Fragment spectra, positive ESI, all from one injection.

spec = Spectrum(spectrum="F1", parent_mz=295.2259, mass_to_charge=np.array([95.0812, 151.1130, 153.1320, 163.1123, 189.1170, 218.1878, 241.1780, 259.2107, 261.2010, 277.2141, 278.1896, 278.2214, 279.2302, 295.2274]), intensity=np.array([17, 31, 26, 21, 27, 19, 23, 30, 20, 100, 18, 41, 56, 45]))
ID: Tentative composition C18H31O3+. Elutes at 8.4 min.

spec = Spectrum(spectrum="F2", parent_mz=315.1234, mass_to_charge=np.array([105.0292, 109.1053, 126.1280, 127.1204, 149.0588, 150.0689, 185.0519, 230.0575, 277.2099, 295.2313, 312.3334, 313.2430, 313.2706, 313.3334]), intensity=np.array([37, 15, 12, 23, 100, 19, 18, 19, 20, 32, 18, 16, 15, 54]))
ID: [M+H]+ of C18H18O5, probably Diethylene glycol dibenzoate, O=C(OCCOCCOC(=O)c1ccccc1)c1ccccc1. Some main peaks are unassigned, so the spectrum may be mixed. Elutes at 8.3 min.

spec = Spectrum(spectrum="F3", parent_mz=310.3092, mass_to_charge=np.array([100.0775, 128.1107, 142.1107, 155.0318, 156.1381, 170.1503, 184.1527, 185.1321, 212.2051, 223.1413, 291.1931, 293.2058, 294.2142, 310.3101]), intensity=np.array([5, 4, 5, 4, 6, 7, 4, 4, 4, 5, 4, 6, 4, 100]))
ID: Tentative composition C20H40NO+. This scan alone may not settle the call. Elutes at 8.0 min.

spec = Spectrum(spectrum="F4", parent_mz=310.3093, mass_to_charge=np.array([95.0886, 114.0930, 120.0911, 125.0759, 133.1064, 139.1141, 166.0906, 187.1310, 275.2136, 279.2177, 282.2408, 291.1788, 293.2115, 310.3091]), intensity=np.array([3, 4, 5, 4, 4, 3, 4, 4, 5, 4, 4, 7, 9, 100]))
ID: Tentative composition C20H40NO+. This scan alone may not settle the call. Elutes at 8.1 min.

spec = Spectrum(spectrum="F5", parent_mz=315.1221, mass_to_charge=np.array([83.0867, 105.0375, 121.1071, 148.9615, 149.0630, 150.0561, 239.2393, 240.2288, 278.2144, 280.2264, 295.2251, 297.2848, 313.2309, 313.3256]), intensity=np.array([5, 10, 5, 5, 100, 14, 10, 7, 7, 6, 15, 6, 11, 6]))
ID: The ion is C18H19O5+. This scan alone may not settle the call. Some main peaks are unassigned, so the spectrum may be mixed. Elutes at 7.9 min.

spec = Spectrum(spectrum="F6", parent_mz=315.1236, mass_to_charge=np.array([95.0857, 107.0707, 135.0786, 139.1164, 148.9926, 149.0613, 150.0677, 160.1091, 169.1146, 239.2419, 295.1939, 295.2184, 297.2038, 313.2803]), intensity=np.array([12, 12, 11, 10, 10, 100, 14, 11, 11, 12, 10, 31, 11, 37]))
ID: [M+H]+ of C18H18O5, probably Diethylene glycol dibenzoate, O=C(OCCOCCOC(=O)c1ccccc1)c1ccccc1. This scan alone may not settle the call. Elutes at 7.7 min.
Fragment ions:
- 149.0613 = C9H9O2+
- 107.0707 = C4H11O3+
- 95.0857 = C7H11+
Possible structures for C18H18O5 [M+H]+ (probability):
- 0.73 Diethylene glycol dibenzoate, O=C(OCCOCCOC(=O)c1ccccc1)c1ccccc1
- 0.27 not listed

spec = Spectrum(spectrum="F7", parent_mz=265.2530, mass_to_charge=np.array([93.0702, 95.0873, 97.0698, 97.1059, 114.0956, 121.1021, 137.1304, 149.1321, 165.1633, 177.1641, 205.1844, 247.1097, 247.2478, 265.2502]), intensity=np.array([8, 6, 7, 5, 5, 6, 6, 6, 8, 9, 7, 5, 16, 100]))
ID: The ion is C18H33O+. Elutes at 8.0 min.

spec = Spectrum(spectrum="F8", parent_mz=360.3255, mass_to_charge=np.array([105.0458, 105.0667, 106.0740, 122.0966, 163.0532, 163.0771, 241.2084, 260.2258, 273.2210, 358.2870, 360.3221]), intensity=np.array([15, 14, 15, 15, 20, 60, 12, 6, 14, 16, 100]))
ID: The ion is C24H42NO+. This scan alone may not settle the call. Elutes at 8.1 min.

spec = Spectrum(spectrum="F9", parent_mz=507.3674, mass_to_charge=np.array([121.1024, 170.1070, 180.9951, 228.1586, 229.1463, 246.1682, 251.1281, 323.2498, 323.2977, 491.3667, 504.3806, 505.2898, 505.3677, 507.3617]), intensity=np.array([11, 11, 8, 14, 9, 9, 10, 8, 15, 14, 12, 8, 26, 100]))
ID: Small ions: 121.1024 C9H13+. Elutes at 8.2 min.

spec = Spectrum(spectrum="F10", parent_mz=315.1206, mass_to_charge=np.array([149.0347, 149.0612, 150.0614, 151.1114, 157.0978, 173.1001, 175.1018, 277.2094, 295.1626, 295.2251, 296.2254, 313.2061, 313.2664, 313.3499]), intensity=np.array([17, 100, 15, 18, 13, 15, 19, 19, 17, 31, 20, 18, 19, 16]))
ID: Tentative composition C18H19O5+. This scan alone may not settle the call. Some main peaks are unassigned, so the spectrum may be mixed. Elutes at 8.2 min.

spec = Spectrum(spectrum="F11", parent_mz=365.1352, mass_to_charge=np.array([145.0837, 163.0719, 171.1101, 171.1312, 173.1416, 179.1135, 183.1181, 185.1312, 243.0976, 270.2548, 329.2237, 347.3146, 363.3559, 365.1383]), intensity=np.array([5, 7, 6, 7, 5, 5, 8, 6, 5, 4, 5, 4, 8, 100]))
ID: Tentative composition C20H22NaO5+. This ion alone may not settle the call. Elutes at 8.2 min.

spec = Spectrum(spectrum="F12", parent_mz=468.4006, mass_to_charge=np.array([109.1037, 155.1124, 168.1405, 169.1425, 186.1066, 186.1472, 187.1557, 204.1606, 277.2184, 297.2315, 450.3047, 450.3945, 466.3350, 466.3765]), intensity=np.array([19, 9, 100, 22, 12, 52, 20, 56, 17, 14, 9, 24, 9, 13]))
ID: Tentative composition C28H54NO4+. This scan alone may not settle the call. Elutes at 8.1 min.

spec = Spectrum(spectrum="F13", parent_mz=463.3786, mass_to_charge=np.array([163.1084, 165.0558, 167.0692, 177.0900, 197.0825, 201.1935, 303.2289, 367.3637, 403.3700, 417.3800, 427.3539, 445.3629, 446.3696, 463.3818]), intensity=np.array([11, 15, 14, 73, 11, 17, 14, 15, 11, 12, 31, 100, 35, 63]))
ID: Tentative composition C29H51O4+. This scan alone may not settle the call. Elutes at 7.9 min.

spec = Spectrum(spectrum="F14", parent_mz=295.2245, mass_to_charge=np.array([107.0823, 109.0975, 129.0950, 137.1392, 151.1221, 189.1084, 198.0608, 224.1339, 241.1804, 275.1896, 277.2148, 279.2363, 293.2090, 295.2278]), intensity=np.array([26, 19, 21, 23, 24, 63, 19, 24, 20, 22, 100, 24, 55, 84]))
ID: The ion is C18H31O3+. This scan alone may not settle the call. Some main peaks are unassigned, so the spectrum may be mixed. Elutes at 8.3 min.

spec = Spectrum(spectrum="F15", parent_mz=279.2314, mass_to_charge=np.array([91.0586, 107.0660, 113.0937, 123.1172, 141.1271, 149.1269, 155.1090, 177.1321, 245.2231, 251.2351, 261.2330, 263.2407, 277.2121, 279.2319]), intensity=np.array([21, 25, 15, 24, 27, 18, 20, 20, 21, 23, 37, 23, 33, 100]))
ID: Tentative composition C18H31O2+. This scan alone may not settle the call. Elutes at 7.9 min.

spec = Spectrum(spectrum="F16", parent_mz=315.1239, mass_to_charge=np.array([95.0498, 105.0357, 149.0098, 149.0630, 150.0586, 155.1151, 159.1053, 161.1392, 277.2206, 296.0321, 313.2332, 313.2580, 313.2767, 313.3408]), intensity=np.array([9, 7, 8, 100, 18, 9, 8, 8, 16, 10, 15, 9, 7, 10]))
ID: The ion is C18H19O5+. This scan alone may not settle the call. Some main peaks are unassigned, so the spectrum may be mixed. Elutes at 7.8 min.

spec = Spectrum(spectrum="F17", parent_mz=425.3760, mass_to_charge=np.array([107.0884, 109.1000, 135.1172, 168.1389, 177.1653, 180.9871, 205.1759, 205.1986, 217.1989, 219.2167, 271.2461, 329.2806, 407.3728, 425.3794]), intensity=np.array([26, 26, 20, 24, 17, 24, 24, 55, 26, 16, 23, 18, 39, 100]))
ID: The ion is C30H49O+. Some main peaks are unassigned, so the spectrum may be mixed. Elutes at 8.2 min.

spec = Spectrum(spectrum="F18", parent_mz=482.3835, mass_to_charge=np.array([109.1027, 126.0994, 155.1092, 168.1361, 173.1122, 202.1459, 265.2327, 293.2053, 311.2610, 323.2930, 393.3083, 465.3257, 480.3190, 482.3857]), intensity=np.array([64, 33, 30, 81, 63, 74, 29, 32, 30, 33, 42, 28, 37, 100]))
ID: Small ions: 109.1027 C8H13+. Elutes at 7.9 min.

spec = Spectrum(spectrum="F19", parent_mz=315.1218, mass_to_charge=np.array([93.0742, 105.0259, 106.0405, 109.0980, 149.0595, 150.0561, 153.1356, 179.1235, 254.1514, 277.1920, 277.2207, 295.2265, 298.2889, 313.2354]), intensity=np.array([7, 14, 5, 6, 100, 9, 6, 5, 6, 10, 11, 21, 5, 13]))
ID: Tentative composition C18H19O5+. Elutes at 7.8 min.
Fragment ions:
- 149.0595 = C9H9O2+

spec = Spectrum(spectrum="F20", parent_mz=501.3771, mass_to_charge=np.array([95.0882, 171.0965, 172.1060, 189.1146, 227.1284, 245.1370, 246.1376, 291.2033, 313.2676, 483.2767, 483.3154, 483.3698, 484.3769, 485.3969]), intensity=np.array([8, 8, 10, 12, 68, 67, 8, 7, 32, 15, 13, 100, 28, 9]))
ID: Tentative composition C28H53O7+. Elutes at 7.8 min.
Fragment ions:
- 483.3698 = C28H51O6+ (H2O lost)
- 245.1370 = C12H21O5+
- 227.1284 = C12H19O4+

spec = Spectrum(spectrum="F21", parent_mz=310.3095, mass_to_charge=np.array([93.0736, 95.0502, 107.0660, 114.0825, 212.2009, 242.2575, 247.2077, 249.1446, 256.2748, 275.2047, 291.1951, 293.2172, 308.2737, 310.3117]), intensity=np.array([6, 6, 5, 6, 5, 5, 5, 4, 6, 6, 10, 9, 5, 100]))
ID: Tentative composition C20H40NO+. This scan alone may not settle the call. Elutes at 8.1 min.

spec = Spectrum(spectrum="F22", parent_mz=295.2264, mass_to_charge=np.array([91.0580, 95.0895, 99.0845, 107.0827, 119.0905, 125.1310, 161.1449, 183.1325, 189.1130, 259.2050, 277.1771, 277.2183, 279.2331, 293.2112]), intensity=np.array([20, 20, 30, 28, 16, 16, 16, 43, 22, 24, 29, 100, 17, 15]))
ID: The ion is C18H31O3+. Some main peaks are unassigned, so the spectrum may be mixed. Elutes at 8.4 min.

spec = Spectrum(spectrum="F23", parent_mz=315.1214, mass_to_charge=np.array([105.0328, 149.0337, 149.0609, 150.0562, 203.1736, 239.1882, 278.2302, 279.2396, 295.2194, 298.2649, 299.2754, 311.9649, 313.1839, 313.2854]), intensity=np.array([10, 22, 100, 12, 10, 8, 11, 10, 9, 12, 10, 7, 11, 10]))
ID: [M+H]+ of C18H18O5, probably Diethylene glycol dibenzoate, O=C(OCCOCCOC(=O)c1ccccc1)c1ccccc1. This scan alone may not settle the call. Elutes at 8.3 min.
Fragment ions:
- 149.0609 = C9H9O2+
- 105.0328 = C7H5O+ benzoyl
Possible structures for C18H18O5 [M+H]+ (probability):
- 0.71 Diethylene glycol dibenzoate, O=C(OCCOCCOC(=O)c1ccccc1)c1ccccc1
- 0.29 not listed

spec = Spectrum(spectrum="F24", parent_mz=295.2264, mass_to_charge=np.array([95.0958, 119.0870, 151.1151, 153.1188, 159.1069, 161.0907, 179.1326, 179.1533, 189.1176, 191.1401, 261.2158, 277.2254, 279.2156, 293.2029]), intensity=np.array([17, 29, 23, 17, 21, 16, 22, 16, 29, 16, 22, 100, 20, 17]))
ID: No confident match or formula. Elutes at 8.3 min.

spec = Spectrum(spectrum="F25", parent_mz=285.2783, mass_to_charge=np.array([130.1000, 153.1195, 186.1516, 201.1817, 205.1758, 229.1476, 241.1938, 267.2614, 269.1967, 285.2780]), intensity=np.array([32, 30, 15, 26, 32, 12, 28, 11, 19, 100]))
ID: The ion is C18H37O2+. This scan alone may not settle the call. Elutes at 8.2 min.

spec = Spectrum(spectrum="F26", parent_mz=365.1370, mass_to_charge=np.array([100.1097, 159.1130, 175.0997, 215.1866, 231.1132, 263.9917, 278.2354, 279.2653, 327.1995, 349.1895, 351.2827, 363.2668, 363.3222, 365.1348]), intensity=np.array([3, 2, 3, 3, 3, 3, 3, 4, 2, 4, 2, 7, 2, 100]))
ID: Tentative composition C20H22NaO5+. This ion alone may not settle the call. Elutes at 8.1 min.

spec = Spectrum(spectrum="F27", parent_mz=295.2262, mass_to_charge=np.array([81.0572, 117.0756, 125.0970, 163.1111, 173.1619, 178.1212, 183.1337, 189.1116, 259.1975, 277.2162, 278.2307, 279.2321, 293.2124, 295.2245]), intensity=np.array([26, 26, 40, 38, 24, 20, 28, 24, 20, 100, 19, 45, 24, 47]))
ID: Tentative composition C18H31O3+. Elutes at 8.3 min.

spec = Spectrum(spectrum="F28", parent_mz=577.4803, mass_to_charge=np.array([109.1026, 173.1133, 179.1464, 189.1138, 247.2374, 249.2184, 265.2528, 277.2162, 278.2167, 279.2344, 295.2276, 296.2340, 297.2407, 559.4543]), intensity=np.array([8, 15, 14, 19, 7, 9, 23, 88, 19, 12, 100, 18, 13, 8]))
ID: The ion is C36H65O5+. This scan alone may not settle the call. Elutes at 8.4 min.
Fragment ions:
- 297.2407 = C18H33O3+
- 295.2276 = C18H31O3+
- 279.2344 = C18H31O2+
- 277.2162 = C18H29O2+
- 265.2528 = C18H33O+
- 189.1138 = C9H17O4+
- 109.1026 = C8H13+

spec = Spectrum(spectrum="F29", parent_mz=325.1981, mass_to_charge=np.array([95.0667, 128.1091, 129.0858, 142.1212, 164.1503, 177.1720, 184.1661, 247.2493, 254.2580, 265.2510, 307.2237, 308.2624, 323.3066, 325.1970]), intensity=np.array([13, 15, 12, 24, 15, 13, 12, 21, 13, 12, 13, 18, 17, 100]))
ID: Unassigned. Elutes at 8.0 min.

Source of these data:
Species: Homo sapiens
Instrument: maXis
Extract: 80% methanol
Clinical group: deceased
Method: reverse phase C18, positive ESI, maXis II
Treatment: decomposition of donor body outdoors
Material: skin swab
Project: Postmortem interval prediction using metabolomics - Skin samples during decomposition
